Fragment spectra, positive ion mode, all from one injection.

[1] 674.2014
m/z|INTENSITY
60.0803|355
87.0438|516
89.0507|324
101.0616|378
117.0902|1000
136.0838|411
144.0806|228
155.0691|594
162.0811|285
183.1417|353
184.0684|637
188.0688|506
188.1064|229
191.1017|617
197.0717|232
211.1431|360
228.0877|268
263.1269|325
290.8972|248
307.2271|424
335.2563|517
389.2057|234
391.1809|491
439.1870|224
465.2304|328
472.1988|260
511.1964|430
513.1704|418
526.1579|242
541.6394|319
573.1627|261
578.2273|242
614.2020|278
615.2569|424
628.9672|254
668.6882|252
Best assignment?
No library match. No confident formula. Low-mass fragments fit 144.0806 C10H10N+, 87.0438 C4H7O2+, 60.0803 C3H10N+. RT 2.5 min.

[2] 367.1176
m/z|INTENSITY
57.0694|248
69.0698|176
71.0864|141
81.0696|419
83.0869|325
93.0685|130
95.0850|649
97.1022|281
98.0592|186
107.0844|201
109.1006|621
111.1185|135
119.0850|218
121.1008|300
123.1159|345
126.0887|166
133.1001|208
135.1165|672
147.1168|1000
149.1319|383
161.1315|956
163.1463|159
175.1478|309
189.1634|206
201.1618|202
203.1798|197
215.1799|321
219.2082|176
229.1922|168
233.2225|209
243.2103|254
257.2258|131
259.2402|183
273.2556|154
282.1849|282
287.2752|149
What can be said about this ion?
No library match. No confident formula. Low-mass fragments fit 161.1315 C12H17+, 149.1319 C11H17+, 147.1168 C11H15+, 135.1165 C10H15+, 133.1001 C10H13+, 123.1159 C9H15+, 121.1008 C9H13+, 119.0850 C9H11+, 109.1006 C8H13+, 107.0844 C8H11+, 95.0850 C7H11+, 81.0696 C6H9+, 69.0698 C5H9+, 57.0694 C4H9+. RT 2.3 min.

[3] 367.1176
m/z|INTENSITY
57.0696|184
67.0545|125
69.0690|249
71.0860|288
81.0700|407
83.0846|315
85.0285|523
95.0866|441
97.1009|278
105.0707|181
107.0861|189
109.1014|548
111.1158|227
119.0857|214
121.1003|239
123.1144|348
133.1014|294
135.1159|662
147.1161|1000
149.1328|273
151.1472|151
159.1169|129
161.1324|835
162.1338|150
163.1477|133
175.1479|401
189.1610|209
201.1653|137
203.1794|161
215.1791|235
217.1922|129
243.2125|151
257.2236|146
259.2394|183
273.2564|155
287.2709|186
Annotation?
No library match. Tentative formulas, best first: C13H23N2O8S+, score 0.15. Low-mass fragments fit 163.1477 C12H19+, 161.1324 C12H17+, 159.1169 C12H15+, 151.1472 C11H19+, 149.1328 C11H17+, 147.1161 C11H15+, 135.1159 C10H15+, 133.1014 C10H13+, 121.1003 C9H13+, 119.0857 C9H11+, 111.1158 C8H15+, 109.1014 C8H13+, 107.0861 C8H11+, 97.1009 C7H13+, 85.0285 C4H5O2+, 83.0846 C6H11+, 81.0700 C6H9+, 71.0860 C5H11+, 69.0690 C5H9+, 67.0545 C5H7+, 57.0696 C4H9+. RT 2.6 min.

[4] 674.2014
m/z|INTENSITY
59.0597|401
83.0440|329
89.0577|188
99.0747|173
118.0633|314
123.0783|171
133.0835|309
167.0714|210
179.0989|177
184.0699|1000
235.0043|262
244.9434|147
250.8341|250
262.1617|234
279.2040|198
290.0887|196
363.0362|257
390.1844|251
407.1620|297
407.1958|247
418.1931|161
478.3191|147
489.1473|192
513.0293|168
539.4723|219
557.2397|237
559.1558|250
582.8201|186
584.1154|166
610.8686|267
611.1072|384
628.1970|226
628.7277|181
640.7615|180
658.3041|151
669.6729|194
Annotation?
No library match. No confident formula. Losses from the precursor: CH2O2 to 628.1970. Low-mass fragments fit 59.0597 C2H7N2+. RT 2.4 min.

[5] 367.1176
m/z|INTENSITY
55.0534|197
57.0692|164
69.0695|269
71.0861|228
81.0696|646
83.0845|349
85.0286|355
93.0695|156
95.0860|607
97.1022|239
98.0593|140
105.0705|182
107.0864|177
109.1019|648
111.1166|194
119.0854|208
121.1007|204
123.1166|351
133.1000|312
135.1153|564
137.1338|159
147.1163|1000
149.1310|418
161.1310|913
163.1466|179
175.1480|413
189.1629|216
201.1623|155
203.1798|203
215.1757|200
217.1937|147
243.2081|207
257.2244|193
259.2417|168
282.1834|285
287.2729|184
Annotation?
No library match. No confident formula. Low-mass fragments fit 147.1163 C11H15+, 133.1000 C10H13+, 123.1166 C9H15+, 121.1007 C9H13+, 119.0854 C9H11+, 111.1166 C8H15+, 105.0705 C8H9+, 95.0860 C7H11+, 93.0695 C7H9+, 85.0286 C4H5O2+, 83.0845 C6H11+, 81.0696 C6H9+, 71.0861 C5H11+, 69.0695 C5H9+, 57.0692 C4H9+, 55.0534 C4H7+. RT 2.4 min.

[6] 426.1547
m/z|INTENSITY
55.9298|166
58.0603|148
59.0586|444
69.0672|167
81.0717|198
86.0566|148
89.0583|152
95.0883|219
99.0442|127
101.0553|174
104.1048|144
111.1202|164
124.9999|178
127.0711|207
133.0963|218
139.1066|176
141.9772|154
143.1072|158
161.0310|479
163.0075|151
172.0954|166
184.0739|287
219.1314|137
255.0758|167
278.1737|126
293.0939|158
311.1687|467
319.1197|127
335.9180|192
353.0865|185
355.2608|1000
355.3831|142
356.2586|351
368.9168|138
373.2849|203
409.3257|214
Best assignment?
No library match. No confident formula. Low-mass fragments fit 143.1072 C8H15O2+, 133.0963 C5H13N2O2+, 99.0442 C5H7O2+. RT 2.2 min.

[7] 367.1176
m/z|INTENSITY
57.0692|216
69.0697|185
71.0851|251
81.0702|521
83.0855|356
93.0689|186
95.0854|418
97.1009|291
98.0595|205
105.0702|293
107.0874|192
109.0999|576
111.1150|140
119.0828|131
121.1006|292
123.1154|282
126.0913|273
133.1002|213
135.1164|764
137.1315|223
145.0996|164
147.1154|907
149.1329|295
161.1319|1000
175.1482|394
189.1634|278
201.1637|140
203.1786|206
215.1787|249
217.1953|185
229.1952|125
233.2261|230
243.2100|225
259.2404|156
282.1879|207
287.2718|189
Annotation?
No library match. No confident formula. Low-mass fragments fit 161.1319 C12H17+, 149.1329 C11H17+, 137.1315 C10H17+, 135.1164 C10H15+, 133.1002 C10H13+, 126.0913 C7H12NO+, 121.1006 C9H13+, 105.0702 C8H9+, 97.1009 C7H13+, 95.0854 C7H11+, 93.0689 C7H9+, 83.0855 C6H11+, 81.0702 C6H9+, 71.0851 C5H11+, 69.0697 C5H9+, 57.0692 C4H9+. RT 2.4 min.

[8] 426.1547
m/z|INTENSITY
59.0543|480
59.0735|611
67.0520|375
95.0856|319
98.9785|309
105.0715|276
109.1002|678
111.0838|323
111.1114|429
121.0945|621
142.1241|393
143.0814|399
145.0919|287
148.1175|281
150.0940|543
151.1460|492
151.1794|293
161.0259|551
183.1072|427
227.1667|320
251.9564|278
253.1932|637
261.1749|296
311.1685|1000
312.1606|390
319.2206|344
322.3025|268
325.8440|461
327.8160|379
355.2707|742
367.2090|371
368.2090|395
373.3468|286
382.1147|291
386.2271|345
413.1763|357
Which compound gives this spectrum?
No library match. No confident formula. Low-mass fragments fit 109.1002 C8H13+, 95.0856 C7H11+. RT 2.5 min.

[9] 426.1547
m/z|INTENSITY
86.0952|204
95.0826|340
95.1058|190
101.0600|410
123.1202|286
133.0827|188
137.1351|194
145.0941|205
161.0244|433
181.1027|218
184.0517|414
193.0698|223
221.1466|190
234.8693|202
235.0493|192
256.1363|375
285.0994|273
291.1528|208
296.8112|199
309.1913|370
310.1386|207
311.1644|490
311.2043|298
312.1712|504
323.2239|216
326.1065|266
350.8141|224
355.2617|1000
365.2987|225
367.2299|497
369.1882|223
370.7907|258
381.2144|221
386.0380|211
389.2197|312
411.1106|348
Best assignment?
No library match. No confident formula. Low-mass fragments fit 101.0600 C5H9O2+, 86.0952 C5H12N+. Commonly read as 86.0952 (leucine or isoleucine immonium), though other structures fit. RT 2.5 min.

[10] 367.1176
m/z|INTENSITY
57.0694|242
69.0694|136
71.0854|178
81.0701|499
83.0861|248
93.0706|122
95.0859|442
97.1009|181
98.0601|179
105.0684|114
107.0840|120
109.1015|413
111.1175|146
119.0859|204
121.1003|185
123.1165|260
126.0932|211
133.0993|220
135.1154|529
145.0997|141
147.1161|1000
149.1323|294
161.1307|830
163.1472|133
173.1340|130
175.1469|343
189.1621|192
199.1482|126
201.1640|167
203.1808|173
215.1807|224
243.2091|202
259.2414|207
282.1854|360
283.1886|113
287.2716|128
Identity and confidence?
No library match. No confident formula. Low-mass fragments fit 163.1472 C12H19+, 149.1323 C11H17+, 147.1161 C11H15+, 123.1165 C9H15+, 121.1003 C9H13+, 119.0859 C9H11+, 111.1175 C8H15+, 109.1015 C8H13+, 98.0601 C5H8NO+, 97.1009 C7H13+, 95.0859 C7H11+, 93.0706 C7H9+, 83.0861 C6H11+, 81.0701 C6H9+, 71.0854 C5H11+, 69.0694 C5H9+, 57.0694 C4H9+. RT 2.3 min.

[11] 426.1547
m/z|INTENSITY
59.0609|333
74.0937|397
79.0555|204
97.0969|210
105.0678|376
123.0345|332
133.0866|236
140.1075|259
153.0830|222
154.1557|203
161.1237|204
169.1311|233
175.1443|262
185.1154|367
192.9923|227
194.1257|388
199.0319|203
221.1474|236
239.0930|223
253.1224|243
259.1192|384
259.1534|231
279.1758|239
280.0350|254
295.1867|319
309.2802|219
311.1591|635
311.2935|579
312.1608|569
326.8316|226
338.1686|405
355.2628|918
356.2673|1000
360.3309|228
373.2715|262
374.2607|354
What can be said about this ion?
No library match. No confident formula. Low-mass fragments fit 140.1075 C8H14NO+, 59.0609 C2H7N2+. RT 2.3 min.

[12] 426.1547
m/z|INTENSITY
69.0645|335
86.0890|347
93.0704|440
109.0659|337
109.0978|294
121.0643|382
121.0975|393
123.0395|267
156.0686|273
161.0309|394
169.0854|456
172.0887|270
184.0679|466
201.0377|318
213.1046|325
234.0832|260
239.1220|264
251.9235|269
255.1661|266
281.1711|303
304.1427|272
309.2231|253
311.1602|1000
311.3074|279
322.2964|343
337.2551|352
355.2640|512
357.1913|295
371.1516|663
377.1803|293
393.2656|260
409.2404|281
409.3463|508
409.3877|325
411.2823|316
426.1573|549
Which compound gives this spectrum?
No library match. No confident formula. Low-mass fragments fit 93.0704 C7H9+. RT 2.4 min.

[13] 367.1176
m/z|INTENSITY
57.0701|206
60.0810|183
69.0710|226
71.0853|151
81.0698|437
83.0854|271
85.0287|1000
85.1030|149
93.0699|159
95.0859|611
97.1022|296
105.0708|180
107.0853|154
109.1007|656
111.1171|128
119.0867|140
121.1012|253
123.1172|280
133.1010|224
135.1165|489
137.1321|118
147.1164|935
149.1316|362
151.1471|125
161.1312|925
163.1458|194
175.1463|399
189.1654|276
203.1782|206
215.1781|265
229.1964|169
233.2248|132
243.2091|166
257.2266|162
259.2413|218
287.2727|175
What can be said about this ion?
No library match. No confident formula. Low-mass fragments fit 161.1312 C12H17+, 151.1471 C11H19+, 149.1316 C11H17+, 147.1164 C11H15+, 137.1321 C10H17+, 135.1165 C10H15+, 133.1010 C10H13+, 123.1172 C9H15+, 121.1012 C9H13+, 111.1171 C8H15+, 109.1007 C8H13+, 107.0853 C8H11+, 95.0859 C7H11+, 93.0699 C7H9+, 85.0287 C4H5O2+, 83.0854 C6H11+, 81.0698 C6H9+, 71.0853 C5H11+, 60.0810 C3H10N+, 57.0701 C4H9+. Commonly read as 85.0287 (the acylcarnitine marker), though other structures fit. RT 2.5 min.

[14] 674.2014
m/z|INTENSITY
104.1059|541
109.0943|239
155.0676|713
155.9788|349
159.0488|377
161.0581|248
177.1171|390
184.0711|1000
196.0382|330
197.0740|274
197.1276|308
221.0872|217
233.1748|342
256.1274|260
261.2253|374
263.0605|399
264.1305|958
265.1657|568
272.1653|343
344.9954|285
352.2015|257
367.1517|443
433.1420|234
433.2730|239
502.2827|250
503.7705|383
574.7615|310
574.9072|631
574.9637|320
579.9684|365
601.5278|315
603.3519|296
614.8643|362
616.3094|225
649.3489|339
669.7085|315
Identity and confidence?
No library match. No confident formula. Low-mass fragments fit 104.1059 C5H14NO+. Commonly read as 104.1059 (choline), though other structures fit. RT 2.6 min.

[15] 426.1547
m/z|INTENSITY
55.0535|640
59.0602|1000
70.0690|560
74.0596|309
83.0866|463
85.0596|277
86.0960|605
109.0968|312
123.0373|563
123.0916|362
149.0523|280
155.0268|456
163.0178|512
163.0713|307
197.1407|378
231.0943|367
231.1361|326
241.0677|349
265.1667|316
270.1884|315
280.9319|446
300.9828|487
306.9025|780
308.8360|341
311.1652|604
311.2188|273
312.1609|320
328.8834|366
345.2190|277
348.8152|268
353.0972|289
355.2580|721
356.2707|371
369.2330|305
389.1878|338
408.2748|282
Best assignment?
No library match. No confident formula. Low-mass fragments fit 123.0916 C7H11N2+, 86.0960 C5H12N+, 74.0596 C3H8NO+, 59.0602 C2H7N2+, 55.0535 C4H7+. Commonly read as 86.0960 (leucine or isoleucine immonium), though other structures fit. RT 2.4 min.

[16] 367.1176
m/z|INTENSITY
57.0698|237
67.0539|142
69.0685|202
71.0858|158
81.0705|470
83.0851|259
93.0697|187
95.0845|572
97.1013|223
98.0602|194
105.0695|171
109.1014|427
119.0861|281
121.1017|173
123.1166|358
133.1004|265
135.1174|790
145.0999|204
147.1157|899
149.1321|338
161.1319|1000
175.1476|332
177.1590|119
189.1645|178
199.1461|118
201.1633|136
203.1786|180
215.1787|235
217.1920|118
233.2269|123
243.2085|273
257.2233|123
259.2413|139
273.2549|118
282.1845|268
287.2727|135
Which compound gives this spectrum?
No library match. No confident formula. Low-mass fragments fit 161.1319 C12H17+, 149.1321 C11H17+, 147.1157 C11H15+, 135.1174 C10H15+, 133.1004 C10H13+, 123.1166 C9H15+, 121.1017 C9H13+, 119.0861 C9H11+, 109.1014 C8H13+, 105.0695 C8H9+, 98.0602 C5H8NO+, 97.1013 C7H13+, 95.0845 C7H11+, 93.0697 C7H9+, 83.0851 C6H11+, 81.0705 C6H9+, 71.0858 C5H11+, 67.0539 C5H7+, 57.0698 C4H9+. RT 2.2 min.

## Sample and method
Organism or sample type: Homo sapiens
Mass spectrometer: 6520 Quadrupole Time-of-Flight LC/MS
Study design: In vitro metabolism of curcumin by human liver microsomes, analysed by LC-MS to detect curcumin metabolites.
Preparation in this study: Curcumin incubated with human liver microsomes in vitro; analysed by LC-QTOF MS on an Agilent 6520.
Material: human liver microsomes
Treatment: curcumin
Setting: in vitro incubation
Project: curcumin metabolite by human liver microsomes in vitro
Keywords: curcumin, metabolite
